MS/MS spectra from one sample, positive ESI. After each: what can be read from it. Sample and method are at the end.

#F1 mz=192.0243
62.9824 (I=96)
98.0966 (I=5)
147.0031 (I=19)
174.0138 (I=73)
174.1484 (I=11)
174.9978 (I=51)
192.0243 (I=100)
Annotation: Precursor loses NH3 to 174.9978, H2O to 174.0138, CH3NO to 147.0031, C5H7NO3 to 62.9824. RT = 1.0 min

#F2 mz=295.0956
56.0501 (I=44) C3H6N+
74.0242 (I=100) C2H4NO2+
75.0269 (I=45)
84.0449 (I=20) C4H6NO+
102.0553 (I=26) C4H8NO2+
130.0499 (I=12) C5H8NO3+
149.0267 (I=31) C5H9O3S+
166.0531 (I=91) C5H12NO3S+
168.0655 (I=31) C8H10NO3+
231.0974 (I=16) C9H15N2O5+ loss of CH4OS
Annotation: Tentatively gamma-Glutamyl-methionine sulfoxide, C[S+]([O-])CCC(NC(=O)CCC(N)C(=O)O)C(=O)O or a related isomer (C10H18N2O6S, [M+H]+). Likely class: Carboxylic acids and derivatives. RT = 1.3 min.
Possible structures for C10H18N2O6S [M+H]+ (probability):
gamma-Glutamyl-methionine sulfoxide, C[S+]([O-])CCC(NC(=O)CCC(N)C(=O)O)C(=O)O, p=0.34
C[S+]([O-])CCC(NC(=O)C(N)CCC(=O)O)C(=O)O, p=0.04
something else, p=0.62

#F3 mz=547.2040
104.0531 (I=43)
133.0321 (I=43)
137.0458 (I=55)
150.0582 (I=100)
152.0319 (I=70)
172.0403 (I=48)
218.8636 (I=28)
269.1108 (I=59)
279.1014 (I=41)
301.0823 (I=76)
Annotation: By mass alone: 137.0458 C5H5N4O+. RT = 1.5 min

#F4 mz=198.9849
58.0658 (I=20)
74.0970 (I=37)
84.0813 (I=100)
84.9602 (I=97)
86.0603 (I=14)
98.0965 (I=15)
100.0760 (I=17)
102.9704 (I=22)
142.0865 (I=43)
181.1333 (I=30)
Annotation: No confident match or formula. RT = 1.1 min

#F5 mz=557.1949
56.0503 (I=7) C3H6N+
84.0451 (I=23) C4H6NO+
104.0532 (I=49) C4H10NS+
130.0497 (I=14) C5H8NO3+
133.0316 (I=49) C5H9O2S+
144.1434 (I=7)
150.0583 (I=100) C5H12NO2S+
168.0666 (I=6) C8H10NO3+
216.0695 (I=11) C9H14NO3S+
279.1010 (I=38)
Annotation: Tentatively gamma-Glutamylmethionine, CSCCC(NC(=O)CCC(N)C(=O)O)C(=O)O (C10H18N2O5S, [2M+H]+). Likely class: Carboxylic acids and derivatives. Another ion of the same compound would help confirm this. RT = 1.5 min

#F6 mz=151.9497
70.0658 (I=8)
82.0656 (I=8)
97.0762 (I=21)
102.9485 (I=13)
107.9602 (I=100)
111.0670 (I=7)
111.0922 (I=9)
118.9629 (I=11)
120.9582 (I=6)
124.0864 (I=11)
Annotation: Precursor loses CO2 to 107.9602. RT = 0.4 min

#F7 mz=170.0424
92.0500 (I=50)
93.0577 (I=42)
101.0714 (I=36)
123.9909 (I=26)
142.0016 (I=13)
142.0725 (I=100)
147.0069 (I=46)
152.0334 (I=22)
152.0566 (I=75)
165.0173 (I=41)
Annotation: The ion is C5H9NNaO4+. Possibly formed in the source. RT = 1.2 min

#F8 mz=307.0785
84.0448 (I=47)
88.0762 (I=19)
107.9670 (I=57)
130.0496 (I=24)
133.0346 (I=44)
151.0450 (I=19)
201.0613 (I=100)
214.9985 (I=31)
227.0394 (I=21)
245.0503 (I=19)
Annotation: By mass alone: 88.0762 C4H10NO+, 84.0448 C4H6NO+. RT = 1.1 min

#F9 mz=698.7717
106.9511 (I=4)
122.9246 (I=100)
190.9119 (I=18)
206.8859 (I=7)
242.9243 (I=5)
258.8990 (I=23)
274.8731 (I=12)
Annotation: Reads as inorganic or metal-containing ion. RT = 1.0 min

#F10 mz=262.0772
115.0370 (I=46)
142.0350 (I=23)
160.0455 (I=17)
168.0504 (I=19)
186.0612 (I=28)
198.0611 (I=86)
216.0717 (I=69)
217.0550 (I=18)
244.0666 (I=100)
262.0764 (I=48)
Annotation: Precursor loses H2O to 244.0666, CH3NO to 217.0550, CH2O2 to 216.0717, CH2O2 + H2O to 198.0611. RT = 1.1 min

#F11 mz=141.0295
57.0342 (I=60) C3H5O+ loss of C2N2O2
68.0137 (I=28) C3H2NO+ loss of C2H3NO2
75.0446 (I=32)
85.0289 (I=88) C4H5O2+ loss of CN2O
95.0244 (I=76) C4H3N2O+ loss of CH2O2
97.0400 (I=34) C4H5N2O+ loss of CO2
97.0764 (I=20)
98.9847 (I=23)
113.0348 (I=59) C4H5N2O2+ loss of CO
141.0295 (I=100) C5H5N2O3+ (precursor)
Annotation: Ion formula probably C5H5N2O3+. This spectrum alone may not be enough to confirm it. RT = 1.3 min.
Possible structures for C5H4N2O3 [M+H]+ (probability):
6-oxo-1H-pyrimidine-4-carboxylic acid, O=C(O)c1cc(=O)[nH]cn1, p=0.06
5-hydroxypyrazine-2-carboxylic acid, O=C(O)c1c[nH]c(=O)cn1, p=0.05
3-oxo-2H-pyrazine-2-carboxylic acid, O=C(O)C1N=CC=NC1=O, p=0.04
4-oxo-5H-pyrimidine-2-carboxylic acid, O=C1CC=NC(C(=O)O)=N1, p=0.03
4-oxo-5H-pyrimidine-5-carboxylic acid, O=C(O)C1C=NC=NC1=O, p=0.03
something else, p=0.79

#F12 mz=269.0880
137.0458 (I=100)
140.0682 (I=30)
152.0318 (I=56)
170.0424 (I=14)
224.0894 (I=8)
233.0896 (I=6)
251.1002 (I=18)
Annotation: Precursor loses C5H8O4 to 137.0458. By mass alone: 137.0458 C5H5N4O+. RT = 1.4 min

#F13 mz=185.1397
70.0657 (I=11) C4H8N+
72.0814 (I=100) C4H10N+
84.0813 (I=60) C5H10N+
85.0290 (I=12)
97.0286 (I=10)
114.0665 (I=15) C4H8N3O+ loss of C4H9N
127.1231 (I=19) C7H15N2+ loss of CH2N2O
133.0346 (I=18)
142.0862 (I=11)
168.1131 (I=45) C8H14N3O+ loss of NH3
Annotation: Ion C8H17N4O+, likely [M+H]+ of C8H16N4O; structure open. RT = 1.1 min

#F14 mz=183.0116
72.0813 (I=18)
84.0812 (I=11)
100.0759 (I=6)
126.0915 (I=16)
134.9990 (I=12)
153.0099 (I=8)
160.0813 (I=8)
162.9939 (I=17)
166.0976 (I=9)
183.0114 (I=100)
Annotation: Unknown. RT = 1.1 min

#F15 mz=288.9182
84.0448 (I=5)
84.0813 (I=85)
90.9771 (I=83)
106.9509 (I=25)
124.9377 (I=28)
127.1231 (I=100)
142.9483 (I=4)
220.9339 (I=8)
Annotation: By mass alone: 84.0813 C5H10N+. RT = 1.1 min

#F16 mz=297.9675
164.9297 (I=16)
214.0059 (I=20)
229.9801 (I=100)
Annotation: Reads as salt cluster ion (C6H8NO6Na3K+). RT = 1.0 min

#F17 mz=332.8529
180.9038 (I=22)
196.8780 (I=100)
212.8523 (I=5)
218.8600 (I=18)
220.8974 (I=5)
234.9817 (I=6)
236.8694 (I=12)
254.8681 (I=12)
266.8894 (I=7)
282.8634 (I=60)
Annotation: Reads as inorganic or metal-containing ion. RT = 1.0 min

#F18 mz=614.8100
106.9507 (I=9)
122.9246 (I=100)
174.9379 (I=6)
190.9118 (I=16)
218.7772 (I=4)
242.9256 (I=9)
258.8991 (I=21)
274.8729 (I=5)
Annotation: Reads as inorganic or metal-containing ion. RT = 1.0 min

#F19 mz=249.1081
56.0502 (I=17) C3H6N+
74.0606 (I=87) C3H8NO+
84.0449 (I=72) C4H6NO+
102.0553 (I=55) C4H8NO2+ from *CCC(N)C(=O)O
120.0657 (I=100) C4H10NO3+ from *NC(C(=O)O)C(C)O
130.0500 (I=24) C5H8NO3+ from *C(=O)CCC(N)C(=O)O
140.0706 (I=10) C7H10NO2+
186.0760 (I=16) C8H12NO4+ loss of CH5NO2
231.0975 (I=11) C9H15N2O5+ loss of H2O
232.0814 (I=9) C9H14NO6+ loss of NH3
Annotation: Likely gamma-glutamylthreonine, CC(O)C(NC(=O)CCC(N)C(=O)O)C(=O)O (C9H16N2O6, [M+H]+). Likely class: Carboxylic acids and derivatives. RT = 1.2 min.
Possible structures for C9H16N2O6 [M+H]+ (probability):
gamma-glutamylthreonine, CC(O)C(NC(=O)CCC(N)C(=O)O)C(=O)O, p=0.77
something else, p=0.23

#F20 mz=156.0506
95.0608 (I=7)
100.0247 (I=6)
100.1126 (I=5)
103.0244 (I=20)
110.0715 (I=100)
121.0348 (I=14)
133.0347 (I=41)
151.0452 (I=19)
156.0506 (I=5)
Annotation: Reads as magnesium adduct ion (MgC5H10NO3+). RT = 0.9 min

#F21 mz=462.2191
82.0656 (I=8) C5H8N+
128.0708 (I=80) C6H10NO2+
173.0922 (I=100) C7H13N2O3+
184.0607 (I=8) C8H10NO4+
199.1078 (I=17) C9H15N2O3+
223.0931 (I=7) C7H15N2O6+
239.1037 (I=15) C11H15N2O4+
262.1399 (I=12) C10H20N3O5+
302.1360 (I=13)
373.1687 (I=6)
Annotation: Tentatively Ala-gamma-Glu-meso-Dap-Ala, CC(N)C(=O)NC(CCC(=O)NC(CCCC(N)C(=O)O)C(=O)NC(C)C(=O)O)C(=O)O or a related isomer (C18H31N5O9, [M+H]+). Likely class: Carboxylic acids and derivatives. RT = 1.2 min.
Possible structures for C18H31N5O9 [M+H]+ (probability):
Ala-gamma-Glu-meso-Dap-Ala, CC(N)C(=O)NC(CCC(=O)NC(CCCC(N)C(=O)O)C(=O)NC(C)C(=O)O)C(=O)O, p=0.65
something else, p=0.35

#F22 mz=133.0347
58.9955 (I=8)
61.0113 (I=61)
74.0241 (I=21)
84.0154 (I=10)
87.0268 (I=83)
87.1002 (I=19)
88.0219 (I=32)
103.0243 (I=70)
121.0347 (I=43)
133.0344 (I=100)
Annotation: Precursor loses CH2O to 103.0243. RT = 1.1 min

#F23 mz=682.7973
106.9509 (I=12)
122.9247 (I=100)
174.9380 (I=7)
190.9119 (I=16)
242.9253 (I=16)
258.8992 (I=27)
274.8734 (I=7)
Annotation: Reads as inorganic or metal-containing ion. RT = 1.0 min

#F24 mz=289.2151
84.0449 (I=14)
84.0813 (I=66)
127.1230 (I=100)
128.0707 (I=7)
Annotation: By mass alone: 127.1230 C7H15N2+, 84.0813 C5H10N+, 84.0449 C4H6NO+. RT = 1.1 min

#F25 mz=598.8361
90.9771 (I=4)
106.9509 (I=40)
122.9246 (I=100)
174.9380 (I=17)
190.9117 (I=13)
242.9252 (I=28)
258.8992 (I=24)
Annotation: Reads as inorganic or metal-containing ion. RT = 0.9 min

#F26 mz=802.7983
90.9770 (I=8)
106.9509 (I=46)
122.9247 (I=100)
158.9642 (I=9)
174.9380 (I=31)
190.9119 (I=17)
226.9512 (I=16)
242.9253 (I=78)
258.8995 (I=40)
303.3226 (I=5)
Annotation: Reads as salt cluster ion (C11H7O18F6Na8K2+). RT = 1.0 min

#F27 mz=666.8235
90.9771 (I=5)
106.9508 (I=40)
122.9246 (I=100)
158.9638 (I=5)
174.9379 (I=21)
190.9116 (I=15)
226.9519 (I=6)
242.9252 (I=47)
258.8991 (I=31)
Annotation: Reads as inorganic or metal-containing ion. RT = 0.9 min

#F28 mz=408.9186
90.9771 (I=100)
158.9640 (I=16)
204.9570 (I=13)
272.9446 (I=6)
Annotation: Reads as inorganic or metal-containing ion. RT = 0.9 min

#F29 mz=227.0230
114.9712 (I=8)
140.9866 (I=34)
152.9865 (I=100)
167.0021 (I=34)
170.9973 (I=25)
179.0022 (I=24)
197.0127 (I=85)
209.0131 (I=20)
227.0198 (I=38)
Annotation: Reads as metal adduct ion. RT = 0.5 min

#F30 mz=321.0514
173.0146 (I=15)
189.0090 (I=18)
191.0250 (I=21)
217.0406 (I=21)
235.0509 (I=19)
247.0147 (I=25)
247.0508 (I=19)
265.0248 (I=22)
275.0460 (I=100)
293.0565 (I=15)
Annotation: Precursor loses CH2O2 to 275.0460, C2H2O3 to 247.0508, C3H2O3 to 235.0509, C5H8O4 to 189.0090. Formula candidates: C12H14N2NaO5S+, score 0.21. RT = 0.9 min

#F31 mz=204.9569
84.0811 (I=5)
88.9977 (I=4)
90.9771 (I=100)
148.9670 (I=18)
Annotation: Reads as inorganic or metal-containing ion. RT = 0.9 min

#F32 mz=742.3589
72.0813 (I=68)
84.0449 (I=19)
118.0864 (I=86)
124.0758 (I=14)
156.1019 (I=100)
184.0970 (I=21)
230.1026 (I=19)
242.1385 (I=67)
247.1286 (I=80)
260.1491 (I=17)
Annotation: By mass alone: 156.1019 C8H14NO2+, 124.0758 C7H10NO+, 118.0864 C5H12NO2+, 84.0449 C4H6NO+, 72.0813 C4H10N+. RT = 1.4 min

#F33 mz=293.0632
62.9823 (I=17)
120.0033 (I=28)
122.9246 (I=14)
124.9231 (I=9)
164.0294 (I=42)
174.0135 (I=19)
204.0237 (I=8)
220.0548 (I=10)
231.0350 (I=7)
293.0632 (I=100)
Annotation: Formula candidates: C18H13O2S+, score 0.14. RT = 1.0 min

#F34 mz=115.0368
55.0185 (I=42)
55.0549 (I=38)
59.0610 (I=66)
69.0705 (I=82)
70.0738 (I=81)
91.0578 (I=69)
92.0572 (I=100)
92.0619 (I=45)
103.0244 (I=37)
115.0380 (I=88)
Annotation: No annotation. RT = 1.3 min

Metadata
Source: Synechococcus elongatus
Acquired on: Q Exactive HF
Preparation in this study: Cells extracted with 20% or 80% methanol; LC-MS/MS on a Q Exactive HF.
Extract: 20% methanol
Strain: PCC 7942
Genotype: wild type
Dataset: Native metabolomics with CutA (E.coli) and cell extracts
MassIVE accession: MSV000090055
